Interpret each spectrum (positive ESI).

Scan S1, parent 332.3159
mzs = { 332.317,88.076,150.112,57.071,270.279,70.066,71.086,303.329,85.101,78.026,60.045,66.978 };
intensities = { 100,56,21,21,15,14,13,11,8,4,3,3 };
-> Likely formula C19H41NO3 ([M+H]+, ion C19H42NO3+). This scan alone may not settle the call. Eluted at 249 s.
Fragment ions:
332.317 C19H42NO3+ precursor
270.279 C17H36NO+
150.112 C6H16NO3+
88.076 C4H10NO+
85.101 C6H13+
71.086 C5H11+
70.066 C4H8N+
60.045 C2H6NO+
57.071 C4H9+
Structure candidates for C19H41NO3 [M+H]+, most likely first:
CCCCCCCCCCCCCN(CCO)CCOCCO (in silico), p=0.16
not listed, p=0.84

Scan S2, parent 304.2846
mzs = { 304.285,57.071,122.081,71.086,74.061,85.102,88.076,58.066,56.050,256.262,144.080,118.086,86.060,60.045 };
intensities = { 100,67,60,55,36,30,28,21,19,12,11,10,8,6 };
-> Likely formula C17H37NO3 ([M+H]+, ion C17H38NO3+). Likely class: Organonitrogen compounds. Eluted at 254 s.
Fragment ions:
304.285 C17H38NO3+ precursor
122.081 C4H12NO3+
118.086 C5H12NO2+
88.076 C4H10NO+
86.060 C4H8NO+
85.102 C6H13+
74.061 C3H8NO+
71.086 C5H11+
60.045 C2H6NO+
58.066 C3H8N+
57.071 C4H9+
56.050 C3H6N+
Structure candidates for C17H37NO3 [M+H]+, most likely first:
N,N-bis(2-hydroxyethyl)tridecan-1-amine oxide, CCCCCCCCCCCCC[N+]([O-])(CCO)CCO, p=0.49
not listed, p=0.51

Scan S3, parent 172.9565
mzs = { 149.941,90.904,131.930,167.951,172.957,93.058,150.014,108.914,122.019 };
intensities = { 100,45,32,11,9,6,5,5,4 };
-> Likely inorganic or metal-containing ion. Eluted at 255 s.

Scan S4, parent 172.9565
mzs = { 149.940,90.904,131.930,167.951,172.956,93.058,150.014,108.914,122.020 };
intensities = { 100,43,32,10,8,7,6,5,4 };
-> Likely inorganic or metal-containing ion. Eluted at 262 s.

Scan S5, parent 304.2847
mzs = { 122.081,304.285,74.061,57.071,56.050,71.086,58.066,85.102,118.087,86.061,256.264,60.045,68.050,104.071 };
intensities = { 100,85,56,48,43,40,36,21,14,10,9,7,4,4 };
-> [M+H]+ of C17H37NO3; a weak lead is N,N-bis(2-hydroxyethyl)tridecan-1-amine oxide, CCCCCCCCCCCCC[N+]([O-])(CCO)CCO or something close to it. Eluted at 262 s.
Fragment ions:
304.285 C17H38NO3+ precursor
256.264 C16H34NO+
122.081 C4H12NO3+
118.087 C5H12NO2+
86.061 C4H8NO+
85.102 C6H13+
74.061 C3H8NO+
71.086 C5H11+
60.045 C2H6NO+
58.066 C3H8N+
57.071 C4H9+
56.050 C3H6N+
Structure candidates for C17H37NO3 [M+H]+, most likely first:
N,N-bis(2-hydroxyethyl)tridecan-1-amine oxide, CCCCCCCCCCCCC[N+]([O-])(CCO)CCO, p=0.52
CCCCCCCCCCCC(C)[N+]([O-])(CCO)CCO (in silico), p=0.03
not listed, p=0.45

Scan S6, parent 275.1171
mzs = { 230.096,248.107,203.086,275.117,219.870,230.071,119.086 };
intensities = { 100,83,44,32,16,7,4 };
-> Losses from the precursor: HCN to 248.107, CH3NO to 230.096. Formula candidates: C10H19N4O3S+, score 0.56. If right, neutral C10H18N4O3S, [M+H]+. Assuming C10H19N4O3S+: fragments: 248.107 C9H18N3O3S+, 230.096 C9H16N3O2S+, 203.086 C8H15N2O2S+. Eluted at 264 s.

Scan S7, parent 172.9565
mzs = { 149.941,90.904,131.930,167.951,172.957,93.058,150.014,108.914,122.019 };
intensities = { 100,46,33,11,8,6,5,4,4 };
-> Likely inorganic or metal-containing ion. Eluted at 267 s.

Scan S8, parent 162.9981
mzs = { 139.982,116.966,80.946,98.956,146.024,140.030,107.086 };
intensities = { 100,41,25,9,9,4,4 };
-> Likely inorganic or metal-containing ion. Eluted at 268 s.

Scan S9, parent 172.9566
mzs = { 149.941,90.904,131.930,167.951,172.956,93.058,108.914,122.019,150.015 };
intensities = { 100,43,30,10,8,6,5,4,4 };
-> Likely inorganic or metal-containing ion. Eluted at 272 s.

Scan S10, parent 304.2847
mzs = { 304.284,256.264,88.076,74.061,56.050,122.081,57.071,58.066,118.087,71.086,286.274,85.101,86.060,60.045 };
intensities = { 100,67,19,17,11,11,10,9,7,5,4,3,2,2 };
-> [M+H]+ of C17H37NO3; a weak lead is N,N-bis(2-hydroxyethyl)tridecan-1-amine oxide, CCCCCCCCCCCCC[N+]([O-])(CCO)CCO or something close to it. Likely class: Organonitrogen compounds. Eluted at 274 s.
Fragment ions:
304.284 C17H38NO3+ precursor
286.274 C17H36NO2+
256.264 C16H34NO+
122.081 C4H12NO3+
118.087 C5H12NO2+
88.076 C4H10NO+
74.061 C3H8NO+
71.086 C5H11+
58.066 C3H8N+
57.071 C4H9+
56.050 C3H6N+
Structure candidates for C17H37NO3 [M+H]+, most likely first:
N,N-bis(2-hydroxyethyl)tridecan-1-amine oxide, CCCCCCCCCCCCC[N+]([O-])(CCO)CCO, p=0.56
not listed, p=0.44

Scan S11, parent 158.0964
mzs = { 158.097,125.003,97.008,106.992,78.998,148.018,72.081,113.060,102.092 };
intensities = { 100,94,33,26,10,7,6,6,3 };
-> Tentative composition C11H12N+. Possibly formed in the source. Some main peaks are unassigned, so the spectrum may be mixed. Eluted at 277 s.

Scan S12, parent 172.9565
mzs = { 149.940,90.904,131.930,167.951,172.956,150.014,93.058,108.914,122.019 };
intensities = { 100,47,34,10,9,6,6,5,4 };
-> Likely inorganic or metal-containing ion. Eluted at 278 s.

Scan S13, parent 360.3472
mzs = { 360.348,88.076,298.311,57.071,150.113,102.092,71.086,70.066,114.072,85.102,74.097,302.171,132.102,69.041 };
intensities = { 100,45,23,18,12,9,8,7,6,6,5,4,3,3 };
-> Tentative composition C21H46NO3+. Eluted at 288 s.
Fragment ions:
360.348 C21H46NO3+ precursor
298.311 C19H40NO+
150.113 C6H16NO3+
132.102 C6H14NO2+
102.092 C5H12NO+
88.076 C4H10NO+
85.102 C6H13+
74.097 C4H12N+
71.086 C5H11+
70.066 C4H8N+
57.071 C4H9+

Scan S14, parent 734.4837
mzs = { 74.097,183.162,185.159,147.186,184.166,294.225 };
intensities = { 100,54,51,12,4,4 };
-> [2M+NH4]+ of C21H30N2O3; best candidate, uncertain: C10:0 N-Acyl Tryptophan, CCCCCCCCCC(=O)NC(Cc1c[nH]c2ccccc12)C(=O)O. Another ion of the same compound would help confirm this. Eluted at 289 s.
Fragment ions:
74.097 C4H12N+

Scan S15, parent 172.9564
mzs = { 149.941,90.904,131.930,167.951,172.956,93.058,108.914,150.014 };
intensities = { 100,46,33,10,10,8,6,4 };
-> Likely inorganic or metal-containing ion. Eluted at 293 s.

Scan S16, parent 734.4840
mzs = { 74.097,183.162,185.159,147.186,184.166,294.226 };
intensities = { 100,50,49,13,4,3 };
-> [2M+NH4]+ of C21H30N2O3; best candidate, uncertain: C10:0 N-Acyl Tryptophan, CCCCCCCCCC(=O)NC(Cc1c[nH]c2ccccc12)C(=O)O. Another ion of the same compound would help confirm this. Eluted at 295 s.
Fragment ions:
74.097 C4H12N+

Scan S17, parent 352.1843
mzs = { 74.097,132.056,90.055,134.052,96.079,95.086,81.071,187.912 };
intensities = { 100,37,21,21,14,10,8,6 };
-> Fragments with one fitting formula: 132.056 C7H6N3+, 95.086 C7H11+, 90.055 C3H8NO2+. Eluted at 297 s.

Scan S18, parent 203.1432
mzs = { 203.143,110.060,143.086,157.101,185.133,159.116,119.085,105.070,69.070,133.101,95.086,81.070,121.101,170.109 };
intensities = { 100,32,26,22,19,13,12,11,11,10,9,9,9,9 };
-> Composition C14H19O+; not identified further. Eluted at 297 s.
Fragment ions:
203.143 C14H19O+ precursor
185.133 C14H17+
170.109 C13H14+•
159.116 C12H15+
157.101 C12H13+
143.086 C11H11+
133.101 C10H13+
121.101 C9H13+
119.085 C9H11+
105.070 C8H9+
95.086 C7H11+
81.070 C6H9+
69.070 C5H9+

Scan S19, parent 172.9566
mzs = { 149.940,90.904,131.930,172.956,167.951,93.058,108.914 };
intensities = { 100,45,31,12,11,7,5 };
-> Likely inorganic or metal-containing ion. Eluted at 304 s.

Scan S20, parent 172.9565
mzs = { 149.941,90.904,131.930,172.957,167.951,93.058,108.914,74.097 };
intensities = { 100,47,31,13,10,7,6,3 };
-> Likely inorganic or metal-containing ion. Eluted at 310 s.

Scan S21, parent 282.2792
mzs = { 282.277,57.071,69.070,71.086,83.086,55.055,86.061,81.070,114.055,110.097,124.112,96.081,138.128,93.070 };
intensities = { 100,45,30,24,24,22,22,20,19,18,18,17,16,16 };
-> Fragments with one fitting formula: 138.128 C9H16N+, 124.112 C8H14N+, 110.097 C7H12N+, 96.081 C6H10N+, 83.086 C6H11+, 81.070 C6H9+, 71.086 C5H11+, 69.070 C5H9+. Eluted at 314 s.

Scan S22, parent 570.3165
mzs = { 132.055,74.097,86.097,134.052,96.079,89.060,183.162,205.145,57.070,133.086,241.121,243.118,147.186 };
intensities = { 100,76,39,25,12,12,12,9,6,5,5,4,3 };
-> Fragments with one fitting formula: 133.086 C6H13O3+, 89.060 C4H9O2+, 86.097 C5H12N+, 57.070 C4H9+. Eluted at 322 s.

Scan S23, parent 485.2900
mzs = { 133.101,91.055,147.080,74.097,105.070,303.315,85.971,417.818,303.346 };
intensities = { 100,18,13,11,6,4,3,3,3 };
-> Likely CCCc1ccc(C2OC(C(O)CO)C3OC(c4ccc(CCC)cc4)OC(CCC)C3O2)cc1 (C29H40O6, [M+H]+). Likely class: Benzene and substituted derivatives. Eluted at 329 s.
Fragment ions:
147.080 C10H11O+
133.101 C10H13+
105.070 C8H9+
91.055 C7H7+ benzyl/tropylium
Structure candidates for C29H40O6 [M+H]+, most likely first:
CCCc1ccc(C2OC(C(O)CO)C3OC(c4ccc(CCC)cc4)OC(CCC)C3O2)cc1, p=0.84
not listed, p=0.16

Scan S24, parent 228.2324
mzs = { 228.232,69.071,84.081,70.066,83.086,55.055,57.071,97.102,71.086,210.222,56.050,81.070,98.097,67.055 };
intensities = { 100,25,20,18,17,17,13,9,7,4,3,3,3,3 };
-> Likely formula C14H29NO ([M+H]+, ion C14H30NO+). Eluted at 330 s.
Fragment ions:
228.232 C14H30NO+ precursor
210.222 C14H28N+
98.097 C6H12N+
97.102 C7H13+
84.081 C5H10N+
83.086 C6H11+
81.070 C6H9+
71.086 C5H11+
70.066 C4H8N+
69.071 C5H9+
67.055 C5H7+
57.071 C4H9+
56.050 C3H6N+
55.055 C4H7+

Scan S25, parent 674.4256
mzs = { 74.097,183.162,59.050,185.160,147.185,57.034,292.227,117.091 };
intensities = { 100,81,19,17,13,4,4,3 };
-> Fragments with one fitting formula: 74.097 C4H12N+. Formula candidates: C38H60NO9+, score 0.14. Eluted at 335 s.

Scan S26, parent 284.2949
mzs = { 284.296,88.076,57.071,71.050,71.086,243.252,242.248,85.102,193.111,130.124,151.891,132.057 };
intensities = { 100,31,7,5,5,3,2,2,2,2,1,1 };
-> Likely N-tetradecylbutanamide, CCCCCCCCCCCCCCNC(=O)CCC or a close isomer (C18H37NO, [M+H]+). Eluted at 336 s.
Fragment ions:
284.296 C18H38NO+ precursor
242.248 C15H32NO+
130.124 C7H16NO+
88.076 C4H10NO+
85.102 C6H13+
71.086 C5H11+
71.050 C4H7O+
57.071 C4H9+
Structure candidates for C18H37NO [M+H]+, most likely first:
N-tetradecylbutanamide, CCCCCCCCCCCCCCNC(=O)CCC, p=0.72
2-methyl-N-tetradecylpropanamide, CCCCCCCCCCCCCCNC(=O)C(C)C, p=0.05
not listed, p=0.23

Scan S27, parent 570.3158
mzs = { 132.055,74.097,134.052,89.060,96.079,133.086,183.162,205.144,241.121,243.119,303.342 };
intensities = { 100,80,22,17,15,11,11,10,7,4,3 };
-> Fragments with one fitting formula: 133.086 C6H13O3+, 89.060 C4H9O2+. Eluted at 343 s.

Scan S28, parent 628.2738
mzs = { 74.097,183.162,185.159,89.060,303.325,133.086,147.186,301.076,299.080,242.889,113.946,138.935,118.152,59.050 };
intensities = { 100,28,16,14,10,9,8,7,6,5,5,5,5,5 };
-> Fragments with one fitting formula: 133.086 C6H13O3+, 89.060 C4H9O2+, 74.097 C4H12N+. Eluted at 347 s.

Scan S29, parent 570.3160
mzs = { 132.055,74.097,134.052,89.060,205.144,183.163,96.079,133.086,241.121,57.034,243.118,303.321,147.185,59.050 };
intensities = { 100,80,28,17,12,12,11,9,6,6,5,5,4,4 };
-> Fragments with one fitting formula: 133.086 C6H13O3+, 89.060 C4H9O2+. Eluted at 348 s.

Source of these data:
Organism: Bacillus subtilis
Treatment: asulam
Study: ChemProp2-Xenobiotic Metabolism
Keywords: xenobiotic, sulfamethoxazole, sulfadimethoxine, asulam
